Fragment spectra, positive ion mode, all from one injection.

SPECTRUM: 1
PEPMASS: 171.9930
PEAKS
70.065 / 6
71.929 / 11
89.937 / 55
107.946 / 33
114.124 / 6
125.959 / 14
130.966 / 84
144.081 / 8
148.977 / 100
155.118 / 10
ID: Likely inorganic or metal-containing ion. (p = 0.80). RT 480 s.

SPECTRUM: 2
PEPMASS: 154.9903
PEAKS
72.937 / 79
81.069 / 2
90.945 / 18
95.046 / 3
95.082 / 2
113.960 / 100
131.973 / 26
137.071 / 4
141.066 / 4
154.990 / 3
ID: Likely inorganic or metal-containing ion. (p = 0.80). RT 478 s.

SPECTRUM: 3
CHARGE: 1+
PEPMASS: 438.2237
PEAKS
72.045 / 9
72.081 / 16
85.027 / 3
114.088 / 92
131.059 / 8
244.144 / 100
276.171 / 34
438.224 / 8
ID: Neutral losses: C6H10O5 to 276.171. Fragments with one fitting formula: 131.059 C8H7N2+, 72.081 C4H10N+, 72.045 C3H6NO+. RT 469 s.

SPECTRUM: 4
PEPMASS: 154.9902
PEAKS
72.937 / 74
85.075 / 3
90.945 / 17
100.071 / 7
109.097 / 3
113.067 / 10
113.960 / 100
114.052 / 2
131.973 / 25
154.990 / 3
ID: Likely inorganic or metal-containing ion. (p = 0.80). RT 487 s.

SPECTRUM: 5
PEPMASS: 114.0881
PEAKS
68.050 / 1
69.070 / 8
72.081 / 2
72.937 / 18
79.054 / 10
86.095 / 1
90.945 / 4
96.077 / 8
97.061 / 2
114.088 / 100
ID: Neutral losses: NH3 to 97.061, H2O to 96.077. RT 478 s.

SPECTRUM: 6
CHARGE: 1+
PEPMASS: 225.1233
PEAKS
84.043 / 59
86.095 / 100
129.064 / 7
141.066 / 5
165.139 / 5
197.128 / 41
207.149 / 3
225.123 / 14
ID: Ion C11H17N2O3+, likely [M+H]+ of C11H16N2O3; structure open. Class: Carboxylic acids and derivatives. A better scan would help confirm this. (p = 0.91). RT 471 s.
Fragment ions: m/z 84.043 C4H6NO+ | m/z 86.095 C5H12N+ | m/z 141.066 C6H9N2O2+ loss of C5H8O | m/z 197.128 C10H17N2O2+ loss of CO | m/z 225.123 C11H17N2O3+ precursor

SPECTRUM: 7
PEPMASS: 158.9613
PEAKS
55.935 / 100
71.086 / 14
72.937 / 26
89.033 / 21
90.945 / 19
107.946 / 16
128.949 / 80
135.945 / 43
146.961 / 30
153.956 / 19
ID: Likely inorganic or metal-containing ion. (p = 0.80). RT 465 s.

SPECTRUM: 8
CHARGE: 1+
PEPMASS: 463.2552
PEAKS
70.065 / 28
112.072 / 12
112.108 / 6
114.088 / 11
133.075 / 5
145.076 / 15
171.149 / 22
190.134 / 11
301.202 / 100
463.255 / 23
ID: Neutral losses: C6H10O5 to 301.202. Fragments with one fitting formula: 133.075 C8H9N2+, 70.065 C4H8N+. RT 472 s.

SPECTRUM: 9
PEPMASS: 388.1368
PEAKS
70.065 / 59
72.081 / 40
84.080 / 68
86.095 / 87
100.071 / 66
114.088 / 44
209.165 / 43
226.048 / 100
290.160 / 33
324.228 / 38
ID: Fragments with one fitting formula: 72.081 C4H10N+, 70.065 C4H8N+. RT 478 s.

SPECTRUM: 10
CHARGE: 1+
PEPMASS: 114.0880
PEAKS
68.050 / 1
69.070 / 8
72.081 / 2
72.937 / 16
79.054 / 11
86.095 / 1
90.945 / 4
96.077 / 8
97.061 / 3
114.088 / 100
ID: Neutral losses: NH3 to 97.061, H2O to 96.077. RT 492 s.

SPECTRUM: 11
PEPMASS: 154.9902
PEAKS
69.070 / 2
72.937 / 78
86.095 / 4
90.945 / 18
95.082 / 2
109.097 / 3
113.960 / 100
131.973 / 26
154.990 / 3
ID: Likely inorganic or metal-containing ion. (p = 0.80). RT 470 s.

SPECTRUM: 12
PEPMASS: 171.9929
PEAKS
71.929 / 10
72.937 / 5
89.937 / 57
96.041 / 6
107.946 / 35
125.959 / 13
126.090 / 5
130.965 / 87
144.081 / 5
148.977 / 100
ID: Likely inorganic or metal-containing ion. (p = 0.80). RT 492 s.

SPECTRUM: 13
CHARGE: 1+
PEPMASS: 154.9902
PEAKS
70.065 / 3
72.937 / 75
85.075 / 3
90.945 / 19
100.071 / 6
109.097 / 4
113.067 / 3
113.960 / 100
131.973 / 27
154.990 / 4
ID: Likely inorganic or metal-containing ion. (p = 0.80). RT 493 s.

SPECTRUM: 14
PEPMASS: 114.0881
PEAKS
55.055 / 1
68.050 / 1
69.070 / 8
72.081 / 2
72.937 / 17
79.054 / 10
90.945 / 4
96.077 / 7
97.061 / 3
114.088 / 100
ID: Neutral losses: NH3 to 97.061, H2O to 96.077. RT 483 s.

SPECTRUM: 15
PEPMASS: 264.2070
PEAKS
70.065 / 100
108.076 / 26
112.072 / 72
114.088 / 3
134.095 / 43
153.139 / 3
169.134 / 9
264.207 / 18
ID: Ion C15H26N3O+, likely [M+H]+ of C15H25N3O; structure open. (p = 0.73). RT 490 s.
Fragment ions: m/z 70.065 C4H8N+ | m/z 134.095 C9H12N+ | m/z 169.134 C9H17N2O+ loss of C6H9N | m/z 264.207 C15H26N3O+ precursor

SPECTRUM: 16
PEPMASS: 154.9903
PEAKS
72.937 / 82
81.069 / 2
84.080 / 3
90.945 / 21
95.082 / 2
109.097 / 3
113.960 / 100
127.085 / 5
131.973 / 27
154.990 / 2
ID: Likely inorganic or metal-containing ion. (p = 0.80). RT 463 s.

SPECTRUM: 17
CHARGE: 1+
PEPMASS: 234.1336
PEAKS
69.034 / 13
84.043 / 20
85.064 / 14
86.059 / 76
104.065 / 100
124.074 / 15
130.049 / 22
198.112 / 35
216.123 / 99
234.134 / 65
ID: Composition C10H20NO5+; not identified further. Class: Carboxylic acids and derivatives. A better scan would help confirm this. (p = 0.98). RT 472 s.
Fragment ions: m/z 69.034 C4H5O+ | m/z 84.043 C4H6NO+ | m/z 85.064 C5H9O+ | m/z 86.059 C4H8NO+ | m/z 130.049 C5H8NO3+ | m/z 198.112 C10H16NO3+ loss of 2 H2O | m/z 216.123 C10H18NO4+ loss of H2O | m/z 234.134 C10H20NO5+ precursor

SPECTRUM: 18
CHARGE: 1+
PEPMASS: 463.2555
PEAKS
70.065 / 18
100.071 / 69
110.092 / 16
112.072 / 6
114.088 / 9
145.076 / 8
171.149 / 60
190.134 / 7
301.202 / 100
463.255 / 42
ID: Neutral losses: C6H10O5 to 301.202. Fragments with one fitting formula: 70.065 C4H8N+. RT 486 s.

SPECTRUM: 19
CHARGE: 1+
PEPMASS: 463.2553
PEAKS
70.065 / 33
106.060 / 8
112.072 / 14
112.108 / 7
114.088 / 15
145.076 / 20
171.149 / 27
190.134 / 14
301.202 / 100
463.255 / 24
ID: Neutral losses: C6H10O5 to 301.202. Fragments with one fitting formula: 70.065 C4H8N+. RT 462 s.

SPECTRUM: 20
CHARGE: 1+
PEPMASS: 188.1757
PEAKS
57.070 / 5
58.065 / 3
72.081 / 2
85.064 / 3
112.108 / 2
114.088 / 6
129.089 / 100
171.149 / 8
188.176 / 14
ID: Tentatively N8-Acetylspermidine, CC(=O)NCCCCNCCCN (C9H21N3O, [M+H]+). RT 462 s.

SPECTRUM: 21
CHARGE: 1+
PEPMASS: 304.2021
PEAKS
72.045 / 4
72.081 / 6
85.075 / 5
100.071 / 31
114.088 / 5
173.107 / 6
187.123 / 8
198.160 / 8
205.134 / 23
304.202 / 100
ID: Ion C17H26N3O2+, likely [M+H]+ of C17H25N3O2; structure open. (p = 0.76). RT 486 s.
Fragment ions: m/z 72.045 C3H6NO+ | m/z 72.081 C4H10N+ | m/z 85.075 C4H9N2+ | m/z 173.107 C11H13N2+ | m/z 187.123 C12H15N2+ | m/z 198.160 C10H20N3O+ | m/z 205.134 C12H17N2O+ loss of C5H9NO | m/z 304.202 C17H26N3O2+ precursor

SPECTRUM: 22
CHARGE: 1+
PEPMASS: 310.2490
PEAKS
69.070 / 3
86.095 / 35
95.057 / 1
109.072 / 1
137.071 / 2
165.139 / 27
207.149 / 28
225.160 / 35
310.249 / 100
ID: Ion C17H32N3O2+, likely [M+H]+ of C17H31N3O2; structure open. (p = 0.71). RT 472 s.
Fragment ions: m/z 69.070 C5H9+ | m/z 86.095 C5H12N+ | m/z 137.071 C7H9N2O+ | m/z 165.139 C10H17N2+ | m/z 207.149 C12H19N2O+ | m/z 225.160 C12H21N2O2+ loss of C5H11N | m/z 310.249 C17H32N3O2+ precursor

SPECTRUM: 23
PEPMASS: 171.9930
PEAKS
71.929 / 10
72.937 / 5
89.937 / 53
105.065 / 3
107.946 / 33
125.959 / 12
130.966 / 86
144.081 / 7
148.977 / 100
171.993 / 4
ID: Likely inorganic or metal-containing ion. (p = 0.80). RT 476 s.

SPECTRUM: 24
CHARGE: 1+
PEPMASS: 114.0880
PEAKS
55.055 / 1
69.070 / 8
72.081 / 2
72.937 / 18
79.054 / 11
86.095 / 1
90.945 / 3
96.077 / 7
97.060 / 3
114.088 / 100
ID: Neutral losses: NH3 to 97.060, H2O to 96.077. RT 469 s.

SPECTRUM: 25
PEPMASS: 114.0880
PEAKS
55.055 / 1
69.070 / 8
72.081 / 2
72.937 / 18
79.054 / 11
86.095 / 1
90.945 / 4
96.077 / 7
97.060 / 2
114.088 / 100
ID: Neutral losses: NH3 to 97.060, H2O to 96.077. RT 497 s.

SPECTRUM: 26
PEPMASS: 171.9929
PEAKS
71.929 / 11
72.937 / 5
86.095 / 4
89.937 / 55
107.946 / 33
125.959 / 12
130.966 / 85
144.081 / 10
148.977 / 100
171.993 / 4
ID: Likely inorganic or metal-containing ion. (p = 0.80). RT 466 s.

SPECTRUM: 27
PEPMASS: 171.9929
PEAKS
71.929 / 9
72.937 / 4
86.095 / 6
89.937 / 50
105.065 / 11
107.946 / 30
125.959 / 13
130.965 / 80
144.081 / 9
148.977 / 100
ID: Likely inorganic or metal-containing ion. (p = 0.80). RT 471 s.

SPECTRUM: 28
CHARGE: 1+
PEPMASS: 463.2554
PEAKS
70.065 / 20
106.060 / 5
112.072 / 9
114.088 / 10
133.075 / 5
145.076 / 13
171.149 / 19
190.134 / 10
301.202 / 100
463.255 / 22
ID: Neutral losses: C6H10O5 to 301.202. Fragments with one fitting formula: 133.075 C8H9N2+, 70.065 C4H8N+. RT 476 s.

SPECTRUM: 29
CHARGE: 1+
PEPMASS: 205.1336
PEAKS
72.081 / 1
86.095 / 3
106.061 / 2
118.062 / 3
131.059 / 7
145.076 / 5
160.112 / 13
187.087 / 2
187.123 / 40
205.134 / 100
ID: Ion C12H17N2O+, likely [M+H]+ of C12H16N2O; structure open. (p = 0.84). RT 475 s.
Possible structures for C12H16N2O [M+H]+ (probability): 0.35 phenyl(4,5,6,7-tetrahydro-1H-1,3-diazepin-2-yl)methanol, OC(C1=NCCCCN1)c1ccccc1 | 0.04 1-hydroxy-4,4-dimethyl-3-phenylpyrrolidin-2-imine, CC1(C)CN(O)C(=N)C1c1ccccc1 | 0.03 N=C(C(O)c1ccccc1)N1CCCC1 (in silico) | 0.58 not listed
Fragment ions: m/z 86.095 C5H12N+ | m/z 131.059 C8H7N2+ loss of C4H10O | m/z 145.076 C9H9N2+ loss of C3H8O | m/z 160.112 C11H14N+ loss of CH3NO | m/z 187.123 C12H15N2+ loss of H2O | m/z 205.134 C12H17N2O+ precursor

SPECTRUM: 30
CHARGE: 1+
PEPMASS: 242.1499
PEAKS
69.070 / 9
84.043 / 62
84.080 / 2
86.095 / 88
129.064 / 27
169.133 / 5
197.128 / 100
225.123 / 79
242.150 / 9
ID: Tentatively CC(C)CC1NC(=O)C(CCC(N)=O)NC1=O or a related isomer (C11H19N3O3, [M+H]+). (p = 0.64). RT 466 s.
Possible structures for C11H19N3O3 [M+H]+ (probability): 0.64 CC(C)CC1NC(=O)C(CCC(N)=O)NC1=O | 0.03 3-(5-butan-2-yl-3,6-dioxopiperazin-2-yl)propanamide, CCC(C)C1NC(=O)C(CCC(N)=O)NC1=O (in silico) | 0.33 not listed
Fragment ions: m/z 69.070 C5H9+ | m/z 84.043 C4H6NO+ | m/z 86.095 C5H12N+ | m/z 169.133 C9H17N2O+ loss of C2H3NO2 | m/z 197.128 C10H17N2O2+ loss of CH3NO | m/z 225.123 C11H17N2O3+ loss of NH3 | m/z 242.150 C11H20N3O3+ precursor

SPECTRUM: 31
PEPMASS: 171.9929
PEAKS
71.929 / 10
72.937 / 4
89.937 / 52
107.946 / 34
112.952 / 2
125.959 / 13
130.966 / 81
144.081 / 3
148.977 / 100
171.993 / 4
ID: Likely inorganic or metal-containing ion. (p = 0.80). RT 496 s.

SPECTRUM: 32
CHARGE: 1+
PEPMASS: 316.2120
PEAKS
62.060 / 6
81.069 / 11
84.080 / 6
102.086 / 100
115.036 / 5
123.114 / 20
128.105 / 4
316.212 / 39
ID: Ion formula probably C16H30NO5+. The call may need more than this one scan. Much of the strong signal is not assigned to this ion. RT 496 s.

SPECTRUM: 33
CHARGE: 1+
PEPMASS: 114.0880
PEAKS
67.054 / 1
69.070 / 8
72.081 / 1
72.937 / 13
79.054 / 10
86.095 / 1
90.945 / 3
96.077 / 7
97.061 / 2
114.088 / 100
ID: Neutral losses: NH3 to 97.061, H2O to 96.077. RT 488 s.

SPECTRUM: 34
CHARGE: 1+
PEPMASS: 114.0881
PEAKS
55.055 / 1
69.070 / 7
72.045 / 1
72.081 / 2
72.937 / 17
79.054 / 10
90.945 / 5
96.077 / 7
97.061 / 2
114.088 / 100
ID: Neutral losses: NH3 to 97.061, H2O to 96.077. RT 464 s.

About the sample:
Organism or sample type: Caenorhabditis elegans
Instrument: Q Exactive HF
Preparation in this study: Methanol extraction of lyophilized worm pellets or spent medium; Vanquish UHPLC, Hypersil GOLD C18, water-acetonitrile with 0.1% formic acid; Q Exactive HF, positive mode, MS2 acquisition.
Genotype: cest-33 mutant
Method: positive ion mode
Material: spent medium (exo-metabolome)
Project: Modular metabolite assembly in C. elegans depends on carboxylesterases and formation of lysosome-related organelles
Tags: metabolomics, C. elegans, carboxylesterase, biosynthesis, Lysosome related organelles, Gut granules
